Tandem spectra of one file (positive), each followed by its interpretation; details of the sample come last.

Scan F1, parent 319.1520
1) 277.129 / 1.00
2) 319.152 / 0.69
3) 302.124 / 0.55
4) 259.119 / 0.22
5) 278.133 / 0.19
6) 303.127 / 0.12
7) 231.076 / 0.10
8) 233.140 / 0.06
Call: Ion formula probably C14H19N6O3+. It comes off at 111 s.
Peak formulas, by exact mass: 231.076: C12H11N2O3+ (loss of C2H8N4); 233.140: C12H17N4O+ (loss of C2H2N2O2); 259.119: C13H15N4O2+ (loss of CH4N2O); 277.129: C13H17N4O3+ (loss of CH2N2); 302.124: C14H16N5O3+ (loss of NH3); 319.152: C14H19N6O3+ precursor

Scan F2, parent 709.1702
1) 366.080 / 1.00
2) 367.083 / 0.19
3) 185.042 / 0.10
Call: Ion formula probably C28H34N2NaO18+. It comes off at 109 s.
Peak formulas, by exact mass: 185.042: C6H10NaO5+; 366.080: C14H17NNaO9+

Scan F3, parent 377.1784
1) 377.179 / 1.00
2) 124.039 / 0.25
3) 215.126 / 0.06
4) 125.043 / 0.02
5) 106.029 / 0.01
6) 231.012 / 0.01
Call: Ion formula probably C15H30NaO9+. A better scan would help confirm this. It comes off at 109 s.

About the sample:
Species: Zea mays with Bacillus subtilis
MS platform: Q-Exactive
Preparation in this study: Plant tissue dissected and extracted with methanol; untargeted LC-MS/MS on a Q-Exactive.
Extract: methanol
Material: corn plant tissue
Treatment: Bacillus subtilis inoculation
Project: Corn-Bacillus Interaction V
